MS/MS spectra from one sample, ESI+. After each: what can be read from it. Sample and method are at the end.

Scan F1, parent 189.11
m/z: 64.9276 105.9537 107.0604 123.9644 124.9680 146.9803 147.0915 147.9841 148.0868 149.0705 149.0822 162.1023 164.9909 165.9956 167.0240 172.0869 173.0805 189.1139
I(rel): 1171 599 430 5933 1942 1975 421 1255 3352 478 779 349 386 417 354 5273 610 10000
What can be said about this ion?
Formula: undetermined. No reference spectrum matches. Retention time: 13.8 min.

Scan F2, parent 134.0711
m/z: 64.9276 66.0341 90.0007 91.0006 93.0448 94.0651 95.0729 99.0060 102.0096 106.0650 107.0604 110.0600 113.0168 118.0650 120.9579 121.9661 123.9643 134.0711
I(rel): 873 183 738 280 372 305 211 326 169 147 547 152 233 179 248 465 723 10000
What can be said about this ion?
Formula: undetermined. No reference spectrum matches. Retention time: 13.8 min.

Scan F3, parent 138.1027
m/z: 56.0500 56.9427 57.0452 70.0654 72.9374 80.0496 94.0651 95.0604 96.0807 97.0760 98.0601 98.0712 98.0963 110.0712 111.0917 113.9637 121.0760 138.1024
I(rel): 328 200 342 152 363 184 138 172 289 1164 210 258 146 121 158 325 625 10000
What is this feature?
Formula: undetermined. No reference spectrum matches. Retention time: 13.8 min.

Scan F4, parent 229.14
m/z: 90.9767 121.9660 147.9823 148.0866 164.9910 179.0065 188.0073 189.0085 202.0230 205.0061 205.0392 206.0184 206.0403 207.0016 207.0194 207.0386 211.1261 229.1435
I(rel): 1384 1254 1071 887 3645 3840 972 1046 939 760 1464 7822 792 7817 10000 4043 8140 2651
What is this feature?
Formula: undetermined. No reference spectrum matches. Retention time: 13.8 min.

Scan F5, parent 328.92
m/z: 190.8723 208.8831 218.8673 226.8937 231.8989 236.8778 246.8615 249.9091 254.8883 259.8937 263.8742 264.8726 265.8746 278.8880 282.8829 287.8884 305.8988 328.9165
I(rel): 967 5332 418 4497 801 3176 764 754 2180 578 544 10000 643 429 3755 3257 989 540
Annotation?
Reads as inorganic or metal-containing ion. Retention time: 13.9 min.

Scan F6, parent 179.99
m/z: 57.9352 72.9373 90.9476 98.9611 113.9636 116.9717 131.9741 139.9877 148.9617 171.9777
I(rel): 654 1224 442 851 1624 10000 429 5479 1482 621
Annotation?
Reads as inorganic or metal-containing ion. Retention time: 14.0 min.

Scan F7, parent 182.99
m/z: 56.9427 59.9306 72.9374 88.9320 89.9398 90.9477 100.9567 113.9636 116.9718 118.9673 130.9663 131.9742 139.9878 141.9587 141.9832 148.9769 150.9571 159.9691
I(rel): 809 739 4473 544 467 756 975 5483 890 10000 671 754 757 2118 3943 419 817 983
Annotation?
Reads as inorganic or metal-containing ion. Retention time: 14.0 min.

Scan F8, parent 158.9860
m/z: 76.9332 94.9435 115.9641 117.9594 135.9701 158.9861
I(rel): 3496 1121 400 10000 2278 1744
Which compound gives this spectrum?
Reads as inorganic or metal-containing ion. Retention time: 14.0 min.

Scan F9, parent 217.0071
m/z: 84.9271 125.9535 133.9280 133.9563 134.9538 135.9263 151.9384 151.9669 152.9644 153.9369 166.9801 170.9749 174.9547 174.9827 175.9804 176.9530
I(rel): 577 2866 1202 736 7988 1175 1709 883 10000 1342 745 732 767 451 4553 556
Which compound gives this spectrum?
Reads as inorganic or metal-containing ion. Retention time: 14.0 min.

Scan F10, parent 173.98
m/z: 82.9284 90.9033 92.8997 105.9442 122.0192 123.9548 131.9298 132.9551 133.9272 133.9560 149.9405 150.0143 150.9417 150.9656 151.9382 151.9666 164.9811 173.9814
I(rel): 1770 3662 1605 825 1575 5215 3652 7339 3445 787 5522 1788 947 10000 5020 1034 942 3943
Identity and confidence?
Reads as inorganic or metal-containing ion. Retention time: 14.0 min.

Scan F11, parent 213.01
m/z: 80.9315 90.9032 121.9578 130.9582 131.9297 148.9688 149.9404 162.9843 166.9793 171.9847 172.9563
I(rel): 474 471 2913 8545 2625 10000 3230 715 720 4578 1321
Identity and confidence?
Reads as inorganic or metal-containing ion. Retention time: 14.0 min.

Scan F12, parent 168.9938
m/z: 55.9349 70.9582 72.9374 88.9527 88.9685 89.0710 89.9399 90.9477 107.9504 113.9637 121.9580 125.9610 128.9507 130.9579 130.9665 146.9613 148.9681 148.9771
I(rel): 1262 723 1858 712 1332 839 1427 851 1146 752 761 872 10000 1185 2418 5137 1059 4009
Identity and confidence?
Reads as inorganic or metal-containing ion. Retention time: 14.1 min.

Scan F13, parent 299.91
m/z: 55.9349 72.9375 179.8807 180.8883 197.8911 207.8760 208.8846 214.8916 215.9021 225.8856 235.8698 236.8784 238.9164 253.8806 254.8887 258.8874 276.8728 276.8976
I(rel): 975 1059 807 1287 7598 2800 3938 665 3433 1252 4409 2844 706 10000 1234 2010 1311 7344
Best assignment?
Reads as inorganic or metal-containing ion. Retention time: 14.1 min.

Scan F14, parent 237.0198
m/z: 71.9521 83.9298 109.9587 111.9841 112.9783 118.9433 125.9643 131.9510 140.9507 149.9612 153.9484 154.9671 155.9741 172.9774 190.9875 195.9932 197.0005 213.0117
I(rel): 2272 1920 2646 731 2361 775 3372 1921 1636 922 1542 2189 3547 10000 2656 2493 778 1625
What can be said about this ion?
Reads as inorganic or metal-containing ion. Retention time: 14.1 min.

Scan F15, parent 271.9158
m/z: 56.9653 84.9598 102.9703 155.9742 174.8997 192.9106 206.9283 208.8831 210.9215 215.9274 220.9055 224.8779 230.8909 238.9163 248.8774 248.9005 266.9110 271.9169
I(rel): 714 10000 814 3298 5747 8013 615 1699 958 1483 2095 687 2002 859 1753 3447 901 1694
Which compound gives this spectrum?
Reads as inorganic or metal-containing ion. Retention time: 14.2 min.

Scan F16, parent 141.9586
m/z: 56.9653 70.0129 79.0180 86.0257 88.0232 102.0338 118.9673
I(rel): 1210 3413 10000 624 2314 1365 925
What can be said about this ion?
Formula: undetermined. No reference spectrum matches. Retention time: 14.2 min.

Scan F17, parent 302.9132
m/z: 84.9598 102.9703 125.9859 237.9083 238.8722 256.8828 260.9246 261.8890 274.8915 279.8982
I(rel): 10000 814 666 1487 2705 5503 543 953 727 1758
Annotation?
Reads as inorganic or metal-containing ion. Retention time: 14.2 min.

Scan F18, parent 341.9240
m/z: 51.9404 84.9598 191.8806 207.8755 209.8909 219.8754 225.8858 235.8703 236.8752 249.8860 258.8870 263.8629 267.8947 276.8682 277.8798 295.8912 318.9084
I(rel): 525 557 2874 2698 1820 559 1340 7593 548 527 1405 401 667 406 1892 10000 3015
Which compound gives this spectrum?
Reads as inorganic or metal-containing ion. Retention time: 14.3 min.

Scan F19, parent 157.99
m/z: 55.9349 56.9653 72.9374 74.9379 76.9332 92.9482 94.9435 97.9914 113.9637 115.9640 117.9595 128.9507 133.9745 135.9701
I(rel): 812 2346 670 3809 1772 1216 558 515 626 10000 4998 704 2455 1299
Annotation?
Reads as inorganic or metal-containing ion. Retention time: 14.3 min.

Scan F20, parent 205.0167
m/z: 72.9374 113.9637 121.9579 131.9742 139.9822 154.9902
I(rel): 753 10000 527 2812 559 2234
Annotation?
Reads as inorganic or metal-containing ion. Retention time: 14.4 min.

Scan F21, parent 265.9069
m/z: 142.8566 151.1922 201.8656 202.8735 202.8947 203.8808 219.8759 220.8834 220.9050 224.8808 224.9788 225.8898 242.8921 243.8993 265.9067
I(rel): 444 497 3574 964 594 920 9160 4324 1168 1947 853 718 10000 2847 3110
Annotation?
Reads as inorganic or metal-containing ion. Retention time: 14.4 min.

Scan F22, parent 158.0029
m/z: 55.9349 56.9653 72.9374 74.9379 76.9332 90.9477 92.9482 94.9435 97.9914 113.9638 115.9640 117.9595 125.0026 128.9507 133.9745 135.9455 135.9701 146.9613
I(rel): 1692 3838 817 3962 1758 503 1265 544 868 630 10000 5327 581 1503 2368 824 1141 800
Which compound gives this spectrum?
Reads as inorganic or metal-containing ion. Retention time: 14.4 min.

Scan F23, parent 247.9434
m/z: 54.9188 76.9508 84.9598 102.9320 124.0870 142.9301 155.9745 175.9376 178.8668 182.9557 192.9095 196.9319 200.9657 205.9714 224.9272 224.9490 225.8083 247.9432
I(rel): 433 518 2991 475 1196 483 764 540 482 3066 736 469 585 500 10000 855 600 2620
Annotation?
Reads as inorganic or metal-containing ion. Retention time: 14.5 min.

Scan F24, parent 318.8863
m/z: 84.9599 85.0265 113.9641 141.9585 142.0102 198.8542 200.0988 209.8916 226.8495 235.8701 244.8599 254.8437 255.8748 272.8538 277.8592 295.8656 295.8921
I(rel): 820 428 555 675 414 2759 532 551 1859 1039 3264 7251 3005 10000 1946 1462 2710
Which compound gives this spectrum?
Reads as inorganic or metal-containing ion. Retention time: 14.5 min.

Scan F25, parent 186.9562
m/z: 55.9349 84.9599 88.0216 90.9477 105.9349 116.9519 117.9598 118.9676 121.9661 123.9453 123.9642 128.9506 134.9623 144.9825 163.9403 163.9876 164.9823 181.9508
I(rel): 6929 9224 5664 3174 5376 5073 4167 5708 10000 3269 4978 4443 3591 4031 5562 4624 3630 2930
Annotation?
Reads as inorganic or metal-containing ion. Retention time: 14.5 min.

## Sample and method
Acquired on: Q Exactive
Method: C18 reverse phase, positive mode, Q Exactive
Run type: blank
Title: ONR Primary - plasma
Tags: sleep, GNPS, plasma, metabolomics
